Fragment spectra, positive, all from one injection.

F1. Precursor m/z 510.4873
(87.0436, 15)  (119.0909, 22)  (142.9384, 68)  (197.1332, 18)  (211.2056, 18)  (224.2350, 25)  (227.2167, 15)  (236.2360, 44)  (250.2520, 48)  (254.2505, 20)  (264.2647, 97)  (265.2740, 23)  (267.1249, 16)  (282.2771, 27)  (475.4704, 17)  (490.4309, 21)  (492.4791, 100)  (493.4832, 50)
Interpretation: C32H64NO3+; most likely C32H63NO3 as [M+H]+. No structure assigned. Observed at 9.3 min.

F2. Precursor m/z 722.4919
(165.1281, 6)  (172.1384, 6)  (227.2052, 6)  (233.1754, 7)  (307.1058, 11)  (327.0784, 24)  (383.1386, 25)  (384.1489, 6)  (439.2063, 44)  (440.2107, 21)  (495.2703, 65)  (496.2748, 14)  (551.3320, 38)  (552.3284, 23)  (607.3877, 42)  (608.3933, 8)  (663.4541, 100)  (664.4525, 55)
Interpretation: Best ion formula, uncertain: C44H69NO5P+. Confidence 0.58. Observed at 9.2 min.
Assigned peaks: 664.4525 C41H63NO4P+ (loss of C3H6O); 663.4541 C42H64O4P+ (loss of C2H5NO); 607.3877 C38H56O4P+ (loss of C6H13NO); 551.3320 C34H48O4P+ (loss of C10H21NO); 383.1386 C22H24O4P+; 165.1281 C11H17O+

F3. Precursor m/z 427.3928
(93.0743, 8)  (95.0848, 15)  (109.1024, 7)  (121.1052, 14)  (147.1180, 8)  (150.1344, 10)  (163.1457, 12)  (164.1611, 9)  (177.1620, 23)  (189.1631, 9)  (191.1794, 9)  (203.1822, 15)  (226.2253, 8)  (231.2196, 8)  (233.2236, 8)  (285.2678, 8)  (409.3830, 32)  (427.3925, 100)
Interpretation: The ion is C30H51O+. Observed at 9.3 min.

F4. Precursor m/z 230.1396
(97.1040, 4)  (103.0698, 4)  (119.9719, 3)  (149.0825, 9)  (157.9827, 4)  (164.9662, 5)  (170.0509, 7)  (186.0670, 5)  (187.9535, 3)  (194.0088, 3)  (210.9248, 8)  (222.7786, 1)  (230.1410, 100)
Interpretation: Best ion formula, uncertain: C12H16N5+. This ion alone may not settle the call. Observed at 10.0 min.

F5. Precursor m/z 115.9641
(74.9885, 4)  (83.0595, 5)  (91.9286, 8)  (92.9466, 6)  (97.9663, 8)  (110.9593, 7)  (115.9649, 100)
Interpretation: Reads as inorganic or metal-containing ion. A better scan would help confirm this. Confidence 0.75. Observed at 10.0 min.

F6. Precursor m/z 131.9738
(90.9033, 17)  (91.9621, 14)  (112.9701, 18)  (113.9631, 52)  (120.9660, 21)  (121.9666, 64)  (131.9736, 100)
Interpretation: Reads as inorganic or metal-containing ion. Confidence 0.80. Observed at 10.0 min.

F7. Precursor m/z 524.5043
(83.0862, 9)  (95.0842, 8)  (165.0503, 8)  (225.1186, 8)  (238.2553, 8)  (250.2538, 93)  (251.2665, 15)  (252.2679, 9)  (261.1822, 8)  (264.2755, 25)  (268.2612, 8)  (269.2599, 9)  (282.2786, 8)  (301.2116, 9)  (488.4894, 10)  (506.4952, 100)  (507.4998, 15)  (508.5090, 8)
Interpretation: C33H66NO3+; most likely C33H65NO3 as [M+H]+. No structure assigned. Class: Sphingolipids. Confidence 0.82. Observed at 9.6 min.
Assigned peaks: 506.4952 C33H64NO2+ (loss of H2O); 282.2786 C18H36NO+; 268.2612 C17H34NO+; 252.2679 C17H34N+; 250.2538 C17H32N+; 95.0842 C7H11+; 83.0862 C6H11+

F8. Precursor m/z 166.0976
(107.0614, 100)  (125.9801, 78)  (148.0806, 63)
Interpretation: Best ion formula, uncertain: C8H12N3O+. A better scan would help confirm this. Observed at 9.9 min.

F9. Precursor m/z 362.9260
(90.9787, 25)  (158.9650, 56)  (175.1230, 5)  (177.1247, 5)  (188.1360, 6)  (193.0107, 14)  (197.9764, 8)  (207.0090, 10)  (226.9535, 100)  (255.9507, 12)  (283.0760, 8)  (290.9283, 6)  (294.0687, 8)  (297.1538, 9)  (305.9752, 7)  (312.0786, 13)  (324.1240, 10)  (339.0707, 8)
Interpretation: Reads as inorganic or metal-containing ion. Confidence 0.80. Observed at 9.9 min.

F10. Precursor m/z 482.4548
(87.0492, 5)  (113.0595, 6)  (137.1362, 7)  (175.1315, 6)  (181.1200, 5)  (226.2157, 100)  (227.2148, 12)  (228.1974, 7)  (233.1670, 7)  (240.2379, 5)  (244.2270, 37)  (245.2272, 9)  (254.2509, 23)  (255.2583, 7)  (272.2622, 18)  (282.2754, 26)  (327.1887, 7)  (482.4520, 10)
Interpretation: C30H60NO3+; most likely C30H59NO3 as [M+H]+. No structure assigned. A better scan would help confirm this. Confidence 0.89. Observed at 9.6 min.
Assigned peaks: 482.4520 C30H60NO3+ (precursor); 245.2272 C18H29+; 244.2270 C14H30NO2+; 226.2157 C14H28NO+; 175.1315 C9H19O3+; 113.0595 C6H9O2+

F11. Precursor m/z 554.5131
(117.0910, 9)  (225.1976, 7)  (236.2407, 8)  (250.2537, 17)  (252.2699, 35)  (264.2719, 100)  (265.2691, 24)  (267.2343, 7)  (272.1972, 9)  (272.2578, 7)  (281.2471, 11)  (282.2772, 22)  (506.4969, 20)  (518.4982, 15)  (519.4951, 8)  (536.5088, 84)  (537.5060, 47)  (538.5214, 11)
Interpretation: The ion is C34H68NO4+. A better scan would help confirm this. Observed at 9.5 min.

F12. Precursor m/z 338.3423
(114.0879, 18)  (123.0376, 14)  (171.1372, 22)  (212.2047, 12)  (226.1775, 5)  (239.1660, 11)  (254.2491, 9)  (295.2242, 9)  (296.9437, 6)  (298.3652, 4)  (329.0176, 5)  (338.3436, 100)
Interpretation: Best ion formula, uncertain: C22H44NO+. A better scan would help confirm this. Observed at 9.5 min.

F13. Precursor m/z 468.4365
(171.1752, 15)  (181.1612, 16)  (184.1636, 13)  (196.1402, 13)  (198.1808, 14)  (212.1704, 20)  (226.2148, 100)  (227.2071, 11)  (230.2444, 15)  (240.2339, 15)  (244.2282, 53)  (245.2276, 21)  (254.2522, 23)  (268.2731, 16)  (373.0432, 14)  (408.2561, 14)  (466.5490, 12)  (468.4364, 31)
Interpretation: Best ion formula, uncertain: C29H58NO3+. A better scan would help confirm this. Observed at 9.4 min.

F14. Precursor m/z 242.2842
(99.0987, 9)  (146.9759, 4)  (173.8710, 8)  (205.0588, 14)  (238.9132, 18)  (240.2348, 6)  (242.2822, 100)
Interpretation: Best ion formula, uncertain: C16H36N+. Observed at 9.9 min.

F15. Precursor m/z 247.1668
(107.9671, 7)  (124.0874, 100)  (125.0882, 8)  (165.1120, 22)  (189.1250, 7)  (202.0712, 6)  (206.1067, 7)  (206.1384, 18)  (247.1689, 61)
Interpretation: Possibly a dimer of the ion at 124.0874. Formula candidates: C16H23O2+ (score 0.16, explains 31%). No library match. Observed at 9.9 min.

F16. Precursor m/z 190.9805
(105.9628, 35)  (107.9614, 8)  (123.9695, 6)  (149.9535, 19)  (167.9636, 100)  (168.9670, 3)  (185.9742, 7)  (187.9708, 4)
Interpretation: Reads as inorganic or metal-containing ion. Confidence 0.80. Observed at 10.0 min.

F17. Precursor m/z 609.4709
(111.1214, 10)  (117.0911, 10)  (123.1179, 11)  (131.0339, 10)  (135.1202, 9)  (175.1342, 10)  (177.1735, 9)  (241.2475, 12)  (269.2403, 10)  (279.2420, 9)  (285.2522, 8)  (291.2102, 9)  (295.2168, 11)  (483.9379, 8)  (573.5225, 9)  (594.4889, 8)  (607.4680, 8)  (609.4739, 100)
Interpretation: Best ion formula, uncertain: C36H65O7+. Observed at 9.3 min.

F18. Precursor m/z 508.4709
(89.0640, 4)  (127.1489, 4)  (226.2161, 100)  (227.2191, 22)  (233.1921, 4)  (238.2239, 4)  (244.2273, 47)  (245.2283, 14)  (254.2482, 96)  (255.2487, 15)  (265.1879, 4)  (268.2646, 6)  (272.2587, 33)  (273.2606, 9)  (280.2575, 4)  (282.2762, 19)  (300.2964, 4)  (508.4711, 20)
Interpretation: Probably Cer 32:2;O2, C32H61NO3, as [M+H]+. Confidence 0.89. Observed at 9.8 min.
Assigned peaks: 508.4711 C32H62NO3+ (precursor); 272.2587 C16H34NO2+; 268.2646 C17H34NO+; 254.2482 C16H32NO+; 244.2273 C14H30NO2+; 226.2161 C14H28NO+

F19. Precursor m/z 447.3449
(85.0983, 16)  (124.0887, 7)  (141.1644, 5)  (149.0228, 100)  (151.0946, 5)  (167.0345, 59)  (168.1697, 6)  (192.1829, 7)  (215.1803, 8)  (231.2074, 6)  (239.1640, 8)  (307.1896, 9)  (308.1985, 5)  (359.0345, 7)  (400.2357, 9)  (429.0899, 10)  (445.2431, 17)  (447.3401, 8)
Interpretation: C28H47O4+; most likely C28H46O4 as [M+H]+. No structure assigned. Confidence 0.87. Observed at 9.2 min.
Assigned peaks: 307.1896 C18H27O4+ (loss of C10H20); 239.1640 C14H23O3+; 215.1803 C16H23+; 167.0345 C8H7O4+; 149.0228 C8H5O3+; 141.1644 C10H21+
Possible structures for C28H46O4 [M+H]+ (probability): 7% bis(3-ethyl-2-methylheptan-2-yl) benzene-1,2-dicarboxylate, CCCCC(CC)C(C)(C)OC(=O)c1ccccc1C(=O)OC(C)(C)C(CC)CCCC; 6% bis(2-propylheptyl) benzene-1,2-dicarboxylate, CCCCCC(CCC)COC(=O)c1ccccc1C(=O)OCC(CCC)CCCCC; 5% CC(CCC(=O)OC(C)(C)C)C1CCC2C3C(O)CC4CC(=O)CCC4(C)C3CCC12C; 82% not listed

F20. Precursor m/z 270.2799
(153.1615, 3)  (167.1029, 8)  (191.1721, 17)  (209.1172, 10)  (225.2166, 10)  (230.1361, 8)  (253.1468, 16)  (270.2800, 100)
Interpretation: Best ion formula, uncertain: C17H36NO+. A better scan would help confirm this. Observed at 9.7 min.

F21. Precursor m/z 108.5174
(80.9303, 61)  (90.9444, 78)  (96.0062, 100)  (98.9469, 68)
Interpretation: Reads as inorganic or metal-containing ion. A better scan would help confirm this. Confidence 0.78. Observed at 10.0 min.

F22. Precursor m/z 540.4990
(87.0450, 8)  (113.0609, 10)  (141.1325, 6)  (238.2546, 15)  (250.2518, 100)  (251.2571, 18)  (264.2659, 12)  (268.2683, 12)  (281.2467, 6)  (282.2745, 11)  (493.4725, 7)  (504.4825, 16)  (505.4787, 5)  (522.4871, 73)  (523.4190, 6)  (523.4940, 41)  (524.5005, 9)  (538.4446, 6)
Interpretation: The ion is C33H66NO4+. A better scan would help confirm this. Confidence 0.98. Observed at 9.3 min.
Assigned peaks: 522.4871 C33H64NO3+ (loss of H2O); 281.2467 C18H33O2+; 250.2518 C17H32N+; 87.0450 C4H7O2+

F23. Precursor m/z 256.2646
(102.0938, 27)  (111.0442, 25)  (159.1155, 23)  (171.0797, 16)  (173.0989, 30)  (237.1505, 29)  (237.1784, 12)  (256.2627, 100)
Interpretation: Best ion formula, uncertain: C16H34NO+. A better scan would help confirm this. Much of the strong signal is not assigned to this ion. Observed at 9.8 min.

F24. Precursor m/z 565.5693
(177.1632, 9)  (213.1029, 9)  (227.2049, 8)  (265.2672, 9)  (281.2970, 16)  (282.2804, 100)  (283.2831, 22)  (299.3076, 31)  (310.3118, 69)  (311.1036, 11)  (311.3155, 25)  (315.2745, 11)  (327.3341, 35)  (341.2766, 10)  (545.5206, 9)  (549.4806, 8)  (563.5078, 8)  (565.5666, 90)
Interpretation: Tentatively N-[2-(hexadecanoylamino)ethyl]octadecanamide, CCCCCCCCCCCCCCCCCC(=O)NCCNC(=O)CCCCCCCCCCCCCCC or a related isomer (C36H72N2O2, [M+H]+). Confidence 0.69. Observed at 9.7 min.
Assigned peaks: 565.5666 C36H73N2O2+ (precursor); 327.3341 C20H43N2O+; 310.3118 C20H40NO+; 299.3076 C18H39N2O+; 282.2804 C18H36NO+; 281.2970 C18H37N2+; 177.1632 C13H21+
Possible structures for C36H72N2O2 [M+H]+ (probability): 69% N-[2-(hexadecanoylamino)ethyl]octadecanamide, CCCCCCCCCCCCCCCCCC(=O)NCCNC(=O)CCCCCCCCCCCCCCC; 31% not listed

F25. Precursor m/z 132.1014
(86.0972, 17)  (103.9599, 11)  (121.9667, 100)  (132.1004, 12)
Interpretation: C6H14NO2+; most likely C6H13NO2 as [M+H]+. No structure assigned. Much of the strong signal is not assigned to this ion. Observed at 9.5 min.

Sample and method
Organism or sample type: Homo sapiens
Mass spectrometer: maXis
Preparation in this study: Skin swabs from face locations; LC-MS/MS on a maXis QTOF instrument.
Time: day 14, 0 hours after use
Treatment: Colgate facial cleanser
Material: facial skin swab
Project: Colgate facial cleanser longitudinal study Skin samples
Tags: Facial cleanser, skin, temporal
Accession: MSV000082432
